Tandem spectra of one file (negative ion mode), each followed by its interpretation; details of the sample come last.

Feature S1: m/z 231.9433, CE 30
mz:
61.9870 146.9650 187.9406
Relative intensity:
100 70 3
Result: Reads as inorganic or metal-containing ion. Confidence 0.80. RT 852 s.

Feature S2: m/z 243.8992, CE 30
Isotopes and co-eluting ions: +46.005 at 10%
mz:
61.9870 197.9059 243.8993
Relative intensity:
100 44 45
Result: Reads as inorganic or metal-containing ion. A better scan would help confirm this. Confidence 0.78. RT 853 s.

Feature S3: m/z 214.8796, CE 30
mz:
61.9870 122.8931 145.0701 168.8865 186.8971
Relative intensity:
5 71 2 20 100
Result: Reads as inorganic or metal-containing ion. Confidence 0.80. RT 854 s.

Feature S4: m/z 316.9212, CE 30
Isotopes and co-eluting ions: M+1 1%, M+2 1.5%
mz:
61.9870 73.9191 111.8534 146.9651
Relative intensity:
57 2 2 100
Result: Reads as inorganic or metal-containing ion. Confidence 0.65. RT 855 s.

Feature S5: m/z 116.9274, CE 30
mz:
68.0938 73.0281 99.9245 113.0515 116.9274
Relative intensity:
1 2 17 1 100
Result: Reads as inorganic or metal-containing ion. A better scan would help confirm this. Confidence 0.78. RT 855 s.

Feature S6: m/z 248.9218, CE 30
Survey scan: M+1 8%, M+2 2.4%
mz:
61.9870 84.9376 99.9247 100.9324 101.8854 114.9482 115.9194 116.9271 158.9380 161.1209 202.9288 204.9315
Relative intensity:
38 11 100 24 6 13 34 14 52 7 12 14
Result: Reads as inorganic or metal-containing ion. Confidence 0.80. RT 855 s.

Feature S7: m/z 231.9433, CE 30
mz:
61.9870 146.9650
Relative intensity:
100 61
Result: Reads as inorganic or metal-containing ion. Confidence 0.80. RT 855 s.

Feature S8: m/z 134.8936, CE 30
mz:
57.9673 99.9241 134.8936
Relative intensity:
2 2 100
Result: Reads as inorganic or metal-containing ion. A better scan would help confirm this. Confidence 0.78. RT 856 s.

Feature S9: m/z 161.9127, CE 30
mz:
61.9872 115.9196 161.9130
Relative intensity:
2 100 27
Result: Reads as inorganic or metal-containing ion. A better scan would help confirm this. Confidence 0.78. RT 856 s.

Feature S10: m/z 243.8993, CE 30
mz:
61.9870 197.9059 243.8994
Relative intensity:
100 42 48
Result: Reads as inorganic or metal-containing ion. A better scan would help confirm this. Confidence 0.78. RT 856 s.

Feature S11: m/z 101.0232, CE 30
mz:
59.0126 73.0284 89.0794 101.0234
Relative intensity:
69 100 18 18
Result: Ion formula C4H5O3-; adduct and structure open. A better scan would help confirm this. Confidence 0.97. The spectrum may be mixed. RT 857 s.
Peak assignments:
  59.0126: C2H3O2-
  73.0284: C3H5O2-
  101.0234: C4H5O3- precursor

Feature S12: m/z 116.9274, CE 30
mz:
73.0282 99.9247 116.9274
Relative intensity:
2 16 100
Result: Reads as inorganic or metal-containing ion. A better scan would help confirm this. Confidence 0.78. RT 858 s.

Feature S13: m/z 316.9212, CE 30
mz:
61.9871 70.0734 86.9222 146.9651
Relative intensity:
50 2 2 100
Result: Reads as inorganic or metal-containing ion. Confidence 0.65. RT 858 s.

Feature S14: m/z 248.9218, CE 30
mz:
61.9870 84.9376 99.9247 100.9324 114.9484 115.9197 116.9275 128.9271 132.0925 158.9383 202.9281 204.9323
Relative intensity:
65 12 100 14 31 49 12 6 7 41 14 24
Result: Reads as inorganic or metal-containing ion. Confidence 0.80. RT 858 s.

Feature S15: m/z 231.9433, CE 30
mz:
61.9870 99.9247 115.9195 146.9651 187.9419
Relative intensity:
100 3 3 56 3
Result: Reads as inorganic or metal-containing ion. Confidence 0.80. RT 859 s.

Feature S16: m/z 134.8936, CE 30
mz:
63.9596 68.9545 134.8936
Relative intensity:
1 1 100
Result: Reads as inorganic or metal-containing ion. A better scan would help confirm this. Confidence 0.77. RT 859 s.

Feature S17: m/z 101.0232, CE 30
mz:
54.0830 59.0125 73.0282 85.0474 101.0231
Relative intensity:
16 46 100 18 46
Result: Ion formula C4H5O3-; adduct and structure open. A better scan would help confirm this. Confidence 0.97. The spectrum may be mixed. RT 860 s.
Peak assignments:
  59.0125: C2H3O2-
  73.0282: C3H5O2-
  101.0231: C4H5O3- precursor

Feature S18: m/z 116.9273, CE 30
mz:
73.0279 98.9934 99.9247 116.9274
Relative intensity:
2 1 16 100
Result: Reads as inorganic or metal-containing ion. A better scan would help confirm this. Confidence 0.78. RT 861 s.

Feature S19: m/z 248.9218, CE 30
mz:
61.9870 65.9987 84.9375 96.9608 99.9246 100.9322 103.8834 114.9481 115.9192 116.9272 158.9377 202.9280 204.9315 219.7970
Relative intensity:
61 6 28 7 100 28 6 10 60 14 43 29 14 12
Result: Reads as inorganic or metal-containing ion. Confidence 0.80. RT 862 s.

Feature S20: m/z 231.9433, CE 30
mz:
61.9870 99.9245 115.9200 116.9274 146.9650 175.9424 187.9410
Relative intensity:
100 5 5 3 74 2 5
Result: Reads as inorganic or metal-containing ion. Confidence 0.80. RT 862 s.

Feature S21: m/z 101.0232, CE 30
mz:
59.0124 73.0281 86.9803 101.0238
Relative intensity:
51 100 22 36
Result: Ion formula probably C4H5O3-. A better scan would help confirm this. Confidence 0.88. The spectrum may be mixed. RT 863 s.
Peak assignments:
  59.0124: C2H3O2-
  73.0281: C3H5O2-
  101.0238: C4H5O3- precursor

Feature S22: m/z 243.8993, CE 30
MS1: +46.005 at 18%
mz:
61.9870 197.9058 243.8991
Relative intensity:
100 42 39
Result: Reads as inorganic or metal-containing ion. Confidence 0.65. RT 863 s.

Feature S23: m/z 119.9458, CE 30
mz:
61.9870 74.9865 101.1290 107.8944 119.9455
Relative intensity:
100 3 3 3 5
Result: Reads as inorganic or metal-containing ion. Confidence 0.65. RT 863 s.

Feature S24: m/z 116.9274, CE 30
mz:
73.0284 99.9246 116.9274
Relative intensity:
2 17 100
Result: Reads as inorganic or metal-containing ion. A better scan would help confirm this. Confidence 0.78. RT 864 s.

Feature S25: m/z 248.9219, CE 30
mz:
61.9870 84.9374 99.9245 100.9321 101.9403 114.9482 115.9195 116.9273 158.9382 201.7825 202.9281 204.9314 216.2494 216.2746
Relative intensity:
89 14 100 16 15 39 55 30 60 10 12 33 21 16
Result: Reads as inorganic or metal-containing ion. Confidence 0.80. RT 865 s.

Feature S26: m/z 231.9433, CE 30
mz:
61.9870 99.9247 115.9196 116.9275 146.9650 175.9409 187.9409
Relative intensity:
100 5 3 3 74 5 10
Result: Reads as inorganic or metal-containing ion. Confidence 0.80. RT 865 s.

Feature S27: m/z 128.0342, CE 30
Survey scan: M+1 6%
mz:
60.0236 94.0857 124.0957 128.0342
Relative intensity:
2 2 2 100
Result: Ion formula probably C5H6NO3-. RT 866 s.

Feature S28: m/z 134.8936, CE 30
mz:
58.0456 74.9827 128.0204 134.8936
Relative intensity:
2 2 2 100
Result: Reads as inorganic or metal-containing ion. A better scan would help confirm this. Confidence 0.78. RT 866 s.

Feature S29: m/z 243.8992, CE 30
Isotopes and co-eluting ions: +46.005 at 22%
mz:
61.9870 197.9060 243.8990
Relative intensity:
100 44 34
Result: Reads as inorganic or metal-containing ion. A better scan would help confirm this. Confidence 0.78. RT 867 s.

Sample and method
Sample origin: Arabidopsis thaliana
Acquired on: Thermo Q Exactive HF hybrid Orbitrap
Method: HILIC amide, negative mode
Material: plant tissue
Study: Arabidopsis Nit1 knockout metabolomics
